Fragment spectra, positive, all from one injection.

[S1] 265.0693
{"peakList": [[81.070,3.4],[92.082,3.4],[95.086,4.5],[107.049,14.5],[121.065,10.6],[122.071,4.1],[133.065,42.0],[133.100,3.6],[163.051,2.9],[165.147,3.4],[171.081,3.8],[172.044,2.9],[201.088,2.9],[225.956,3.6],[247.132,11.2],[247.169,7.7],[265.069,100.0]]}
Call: By mass alone: 121.065 C8H9O+, 107.049 C7H7O+, 95.086 C7H11+, 81.070 C6H9+. It comes off at 667 s.

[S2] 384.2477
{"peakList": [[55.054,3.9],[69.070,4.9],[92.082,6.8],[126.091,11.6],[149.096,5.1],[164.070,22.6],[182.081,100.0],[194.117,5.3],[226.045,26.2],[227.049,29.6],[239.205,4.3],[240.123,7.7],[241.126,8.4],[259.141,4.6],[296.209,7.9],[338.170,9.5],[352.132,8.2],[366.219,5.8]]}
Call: By mass alone: 149.096 C10H13O+, 126.091 C7H12NO+. It comes off at 668 s.

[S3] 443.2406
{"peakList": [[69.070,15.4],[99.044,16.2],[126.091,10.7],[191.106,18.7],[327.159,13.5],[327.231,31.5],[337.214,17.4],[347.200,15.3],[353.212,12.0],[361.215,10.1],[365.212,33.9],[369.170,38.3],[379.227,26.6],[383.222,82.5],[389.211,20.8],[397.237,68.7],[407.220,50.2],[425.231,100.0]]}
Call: Mass differences fit H2O to 425.231, 2 H2O to 407.220, CH2O2 to 397.237. By mass alone: 126.091 C7H12NO+, 99.044 C5H7O2+, 69.070 C5H9+. Tentative formulas, best first: C25H32N4NaO2+ 0.08. It comes off at 669 s.

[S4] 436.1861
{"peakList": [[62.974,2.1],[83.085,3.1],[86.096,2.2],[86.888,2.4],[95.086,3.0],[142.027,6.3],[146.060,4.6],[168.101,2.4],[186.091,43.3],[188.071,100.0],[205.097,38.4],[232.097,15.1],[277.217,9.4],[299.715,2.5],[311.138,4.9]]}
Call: Ion C24H26N3O5+, likely [M+H]+ of C24H25N3O5; structure open. Confidence 0.82. It comes off at 670 s.
Peaks:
146.060 = C9H8NO+
186.091 = C12H12NO+
188.071 = C11H10NO2+
205.097 = C11H13N2O2+
232.097 = C13H14NO3+
311.138 = C18H19N2O3+ loss of C6H7NO2

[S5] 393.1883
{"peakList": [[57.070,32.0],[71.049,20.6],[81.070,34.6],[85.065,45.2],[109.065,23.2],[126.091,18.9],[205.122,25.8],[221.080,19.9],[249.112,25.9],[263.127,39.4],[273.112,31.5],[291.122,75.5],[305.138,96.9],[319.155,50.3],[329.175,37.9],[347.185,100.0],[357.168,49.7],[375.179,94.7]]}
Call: Mass differences fit H2O to 375.179, 2 H2O to 357.168. By mass alone: 126.091 C7H12NO+, 109.065 C7H9O+, 85.065 C5H9O+, 81.070 C6H9+, 71.049 C4H7O+, 57.070 C4H9+. It comes off at 672 s.

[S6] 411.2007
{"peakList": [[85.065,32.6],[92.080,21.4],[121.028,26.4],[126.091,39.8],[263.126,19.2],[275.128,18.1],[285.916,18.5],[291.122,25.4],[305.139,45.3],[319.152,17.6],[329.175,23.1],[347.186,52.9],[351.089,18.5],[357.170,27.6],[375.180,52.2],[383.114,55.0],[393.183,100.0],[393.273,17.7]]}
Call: Mass differences fit 2 H2O to 375.180, 3 H2O to 357.170, CH2O2 + H2O to 347.186. By mass alone: 126.091 C7H12NO+, 85.065 C5H9O+. It comes off at 673 s.

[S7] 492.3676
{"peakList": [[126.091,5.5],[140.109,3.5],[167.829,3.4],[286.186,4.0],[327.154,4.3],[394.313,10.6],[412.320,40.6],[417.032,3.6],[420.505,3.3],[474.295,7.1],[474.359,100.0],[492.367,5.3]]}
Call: Ion formula probably C29H50NO5+. Confidence 0.82. It comes off at 674 s.
Candidates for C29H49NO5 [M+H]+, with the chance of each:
COC(=O)CCN(C)C(=O)CCC(C)C1CCC2C3C(O)CC4CC(O)CCC4(C)C3CCC12C (0.13)
other (0.87)
Peaks:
126.091 = C7H12NO+
412.320 = C27H42NO2+ loss of C2H8O3
474.359 = C29H48NO4+ loss of H2O
492.367 = C29H50NO5+ (precursor)

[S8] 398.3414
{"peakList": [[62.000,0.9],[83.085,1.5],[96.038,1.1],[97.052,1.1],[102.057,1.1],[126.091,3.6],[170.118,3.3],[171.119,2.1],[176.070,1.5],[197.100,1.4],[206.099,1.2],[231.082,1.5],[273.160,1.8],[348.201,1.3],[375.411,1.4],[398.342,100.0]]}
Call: By mass alone: 170.118 C9H16NO2+, 126.091 C7H12NO+, 83.085 C6H11+. It comes off at 675 s.

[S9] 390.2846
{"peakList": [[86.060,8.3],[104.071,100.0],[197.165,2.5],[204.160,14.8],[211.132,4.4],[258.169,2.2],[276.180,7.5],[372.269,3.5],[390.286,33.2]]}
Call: Ion formula probably C20H40NO6+. Another ion of the same compound would help confirm this. Confidence 0.82. It comes off at 678 s.
Peaks:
204.160 = C10H22NO3+ loss of C10H18O3
211.132 = C12H19O3+ loss of C8H21NO3
276.180 = C13H26NO5+ loss of C7H14O
390.286 = C20H40NO6+ (precursor)

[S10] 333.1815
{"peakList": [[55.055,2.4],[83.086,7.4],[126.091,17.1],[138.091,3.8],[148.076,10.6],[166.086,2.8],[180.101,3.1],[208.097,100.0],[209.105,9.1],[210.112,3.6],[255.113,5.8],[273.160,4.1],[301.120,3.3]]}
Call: Ion formula probably C18H25N2O4+. Confidence 0.58. It comes off at 679 s.
Peaks:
83.086 = C6H11+
126.091 = C7H12NO+
148.076 = C9H10NO+ loss of C9H15NO3
208.097 = C11H14NO3+ loss of C7H11NO
255.113 = C15H15N2O2+ loss of C3H10O2
273.160 = C16H21N2O2+ loss of C2H4O2

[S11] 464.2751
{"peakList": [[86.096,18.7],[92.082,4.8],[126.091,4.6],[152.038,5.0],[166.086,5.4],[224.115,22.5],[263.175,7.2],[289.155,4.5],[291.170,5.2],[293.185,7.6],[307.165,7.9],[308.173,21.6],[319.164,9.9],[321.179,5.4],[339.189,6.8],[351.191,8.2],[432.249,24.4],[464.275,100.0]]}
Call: Ion C24H38N3O6+, likely [M+H]+ of C24H37N3O6; structure open. Confidence 0.77. It comes off at 681 s.
Peaks:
86.096 = C5H12N+
126.091 = C7H12NO+
166.086 = C9H12NO2+
224.115 = C11H16N2O3+•
263.175 = C15H23N2O2+
289.155 = C16H21N2O3+ loss of C8H17NO3
291.170 = C16H23N2O3+ loss of C8H15NO3
307.165 = C16H23N2O4+ loss of C8H15NO2
308.173 = C16H24N2O4+•
319.164 = C17H23N2O4+ loss of C7H15NO2
351.191 = C18H27N2O5+ loss of C6H11NO
432.249 = C23H34N3O5+ loss of CH4O
464.275 = C24H38N3O6+ (precursor)

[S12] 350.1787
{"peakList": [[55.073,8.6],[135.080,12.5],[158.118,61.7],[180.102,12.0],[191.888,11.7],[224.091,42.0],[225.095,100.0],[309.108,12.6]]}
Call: Ion formula probably C18H25N2O5+. What was isolated is the M+1 isotope of that ion. Confidence 0.59. It comes off at 682 s.

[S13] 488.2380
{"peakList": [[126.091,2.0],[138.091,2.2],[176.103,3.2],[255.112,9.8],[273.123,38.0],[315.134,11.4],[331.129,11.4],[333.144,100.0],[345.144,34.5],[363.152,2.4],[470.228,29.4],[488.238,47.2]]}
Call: Mass differences fit H2O to 470.228. Tentative formulas, best first: C25H34N3O7+ 0.49. It comes off at 683 s.

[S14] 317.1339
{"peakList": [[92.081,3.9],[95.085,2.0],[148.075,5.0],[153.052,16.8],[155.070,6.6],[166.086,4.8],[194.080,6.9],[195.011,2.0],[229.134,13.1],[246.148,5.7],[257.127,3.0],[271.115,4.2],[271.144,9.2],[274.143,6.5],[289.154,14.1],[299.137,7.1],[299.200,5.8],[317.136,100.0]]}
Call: By mass alone: 155.070 C8H11O3+, 95.085 C7H11+. It comes off at 683 s.

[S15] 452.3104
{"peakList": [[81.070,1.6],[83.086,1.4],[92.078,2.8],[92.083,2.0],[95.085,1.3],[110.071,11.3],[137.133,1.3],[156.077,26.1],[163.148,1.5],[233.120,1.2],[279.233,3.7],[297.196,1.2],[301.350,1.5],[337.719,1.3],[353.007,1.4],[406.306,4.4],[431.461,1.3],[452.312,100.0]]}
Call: Ion C24H42N3O5+, likely [M+H]+ of C24H41N3O5; structure open. Confidence 0.76. It comes off at 684 s.
Candidates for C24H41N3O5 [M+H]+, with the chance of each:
O=C(O)CCCCCCCCCCCCCCCCC(=O)NC(Cc1cnc[nH]1)C(=O)O (in silico) (0.12)
O=C(CCCCCCCC1OC1CCCCCCCCO)NC(Cc1cnc[nH]1)C(=O)O (in silico) (0.07)
other (0.81)
Peaks:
81.070 = C6H9+
83.086 = C6H11+
95.085 = C7H11+
110.071 = C5H8N3+
137.133 = C10H17+
156.077 = C6H10N3O2+
163.148 = C12H19+
279.233 = C18H31O2+ loss of C6H11N3O3
406.306 = C23H40N3O3+ loss of CH2O2
452.312 = C24H42N3O5+ (precursor)

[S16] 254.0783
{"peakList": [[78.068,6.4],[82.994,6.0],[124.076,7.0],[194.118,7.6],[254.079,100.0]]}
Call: Ion formula C13H13NNaO3+; adduct and structure open. Another ion of the same compound would help confirm this. It comes off at 685 s.

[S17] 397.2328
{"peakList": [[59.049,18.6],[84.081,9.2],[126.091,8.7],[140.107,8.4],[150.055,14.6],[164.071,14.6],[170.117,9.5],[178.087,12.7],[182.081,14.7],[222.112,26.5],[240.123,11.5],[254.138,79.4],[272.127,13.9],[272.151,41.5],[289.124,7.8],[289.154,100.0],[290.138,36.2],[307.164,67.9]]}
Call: Tentative formulas, best first: C20H33N2O6+ 0.67. The first would be C20H32N2O6 as [M+H]+. If C20H33N2O6+: fragments: 307.164 C16H23N2O4+, 254.138 C13H20NO4+, 240.123 C12H18NO4+, 222.112 C12H16NO3+, 182.081 C9H12NO3+, 178.087 C10H12NO2+, 170.117 C9H16NO2+, 164.071 C9H10NO2+, 150.055 C8H8NO2+, 140.107 C8H14NO+, 126.091 C7H12NO+, 84.081 C5H10N+, 59.049 C3H7O+. It comes off at 690 s.

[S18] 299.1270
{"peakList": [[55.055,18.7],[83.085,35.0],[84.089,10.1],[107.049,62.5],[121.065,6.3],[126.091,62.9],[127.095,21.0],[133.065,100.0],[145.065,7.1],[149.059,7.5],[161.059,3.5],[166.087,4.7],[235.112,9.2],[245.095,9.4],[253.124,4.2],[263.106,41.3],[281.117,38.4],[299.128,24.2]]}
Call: Likely Enterolactone, O=C1OCC(Cc2cccc(O)c2)C1Cc1cccc(O)c1 or a close isomer (C18H18O4, [M+H]+). Confidence 0.87. It comes off at 691 s.
Candidates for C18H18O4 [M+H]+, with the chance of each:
Enterolactone, O=C1OCC(Cc2cccc(O)c2)C1Cc1cccc(O)c1 (0.42)
other (0.58)
Peaks:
55.055 = C4H7+
83.085 = C6H11+
107.049 = C7H7O+ loss of C11H12O3
121.065 = C8H9O+ loss of C10H10O3
133.065 = C9H9O+ loss of C9H10O3
145.065 = C10H9O+ loss of C8H10O3
149.059 = C9H9O2+ loss of C9H10O2
235.112 = C17H15O+ loss of CH2O2 + H2O
263.106 = C18H15O2+ loss of 2 H2O
281.117 = C18H17O3+ loss of H2O
299.128 = C18H19O4+ (precursor)

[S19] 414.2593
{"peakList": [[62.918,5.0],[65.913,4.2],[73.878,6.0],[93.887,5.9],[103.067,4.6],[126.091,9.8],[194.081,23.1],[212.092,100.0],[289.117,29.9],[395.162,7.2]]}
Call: By mass alone: 126.091 C7H12NO+. Tentative formulas, best first: C20H36N3O6+ 0.22. It comes off at 692 s.

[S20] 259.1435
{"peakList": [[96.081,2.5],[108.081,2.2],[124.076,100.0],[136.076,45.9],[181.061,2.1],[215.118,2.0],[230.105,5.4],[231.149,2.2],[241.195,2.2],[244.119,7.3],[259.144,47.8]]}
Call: Tentative formulas, best first: C15H19N2O2+ 0.85. The first would be C15H18N2O2 as [M+H]+. If C15H19N2O2+: main product ions: 136.076 C8H10NO+, 124.076 C7H10NO+. It comes off at 695 s.

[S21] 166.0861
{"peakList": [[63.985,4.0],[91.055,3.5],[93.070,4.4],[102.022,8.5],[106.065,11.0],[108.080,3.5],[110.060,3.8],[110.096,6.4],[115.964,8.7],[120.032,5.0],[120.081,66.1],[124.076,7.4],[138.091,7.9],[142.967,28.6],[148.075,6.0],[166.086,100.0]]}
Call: Ion C9H12NO2+, likely [M+H]+ of C9H11NO2; structure open. Confidence 0.83. It comes off at 695 s.
Peaks:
91.055 = C7H7+ loss of C2H5NO2
93.070 = C7H9+ loss of C2H3NO2
106.065 = C7H8N+ loss of C2H4O2
108.080 = C7H10N+ loss of C2H2O2
110.060 = C6H8NO+ loss of C3H4O
110.096 = C7H12N+ loss of C2O2
120.081 = C8H10N+ loss of CH2O2
124.076 = C7H10NO+ loss of C2H2O
138.091 = C8H12NO+ loss of CO
148.075 = C9H10NO+ loss of H2O
166.086 = C9H12NO2+ (precursor)

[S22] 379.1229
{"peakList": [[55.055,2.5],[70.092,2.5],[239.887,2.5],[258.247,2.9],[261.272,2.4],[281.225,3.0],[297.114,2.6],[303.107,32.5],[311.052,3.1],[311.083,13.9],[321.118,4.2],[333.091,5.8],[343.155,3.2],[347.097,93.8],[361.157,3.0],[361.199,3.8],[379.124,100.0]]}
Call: Mass differences fit CH4O to 347.097. Tentative formulas, best first: C15H23O11+ 0.57. The first would be C15H22O11 as [M+H]+. If C15H23O11+: peaks explained: 347.097 C14H19O10+, 321.118 C13H21O9+, 303.107 C13H19O8+. It comes off at 696 s.

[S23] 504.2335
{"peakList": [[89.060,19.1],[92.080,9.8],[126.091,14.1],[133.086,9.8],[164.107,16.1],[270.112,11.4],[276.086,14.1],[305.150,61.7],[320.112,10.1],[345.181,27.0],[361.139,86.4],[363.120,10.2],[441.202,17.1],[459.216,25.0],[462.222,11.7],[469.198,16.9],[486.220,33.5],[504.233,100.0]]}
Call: Mass differences fit H2O + NH3 to 469.198, C2H2O to 462.222. By mass alone: 164.107 C10H14NO+, 133.086 C6H13O3+, 126.091 C7H12NO+, 89.060 C4H9O2+. Often a marker: 89.060 (polyethylene glycol unit); isomers are possible. It comes off at 697 s.

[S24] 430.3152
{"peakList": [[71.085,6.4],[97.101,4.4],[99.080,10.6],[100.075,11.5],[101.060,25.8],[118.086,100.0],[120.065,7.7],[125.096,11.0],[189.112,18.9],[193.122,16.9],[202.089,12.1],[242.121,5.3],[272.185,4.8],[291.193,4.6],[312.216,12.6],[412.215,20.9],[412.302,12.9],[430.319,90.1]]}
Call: Tentative formulas, best first: C23H44NO6+ 0.90. The first would be C23H43NO6 as [M+H]+. If C23H44NO6+: fragment formulas: 312.216 C17H30NO4+, 272.185 C14H26NO4+, 193.122 C12H17O2+, 189.112 C9H17O4+, 125.096 C8H13O+, 120.065 C4H10NO3+, 118.086 C5H12NO2+, 101.060 C5H9O2+, 100.075 C5H10NO+, 99.080 C6H11O+, 97.101 C7H13+, 71.085 C5H11+. It comes off at 697 s.

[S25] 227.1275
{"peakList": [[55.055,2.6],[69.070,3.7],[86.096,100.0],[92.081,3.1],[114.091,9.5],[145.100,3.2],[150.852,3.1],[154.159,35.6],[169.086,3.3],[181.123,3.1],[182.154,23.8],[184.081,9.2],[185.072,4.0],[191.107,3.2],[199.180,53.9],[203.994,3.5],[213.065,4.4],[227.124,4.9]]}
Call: By mass alone: 86.096 C5H12N+. Often a marker: 86.096 (leucine or isoleucine immonium); isomers are possible. It comes off at 699 s.

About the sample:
Sample origin: Homo sapiens
Treatment: vegan diet
Material: stool
Method: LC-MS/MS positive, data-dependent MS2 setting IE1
Extract: wet
Dataset: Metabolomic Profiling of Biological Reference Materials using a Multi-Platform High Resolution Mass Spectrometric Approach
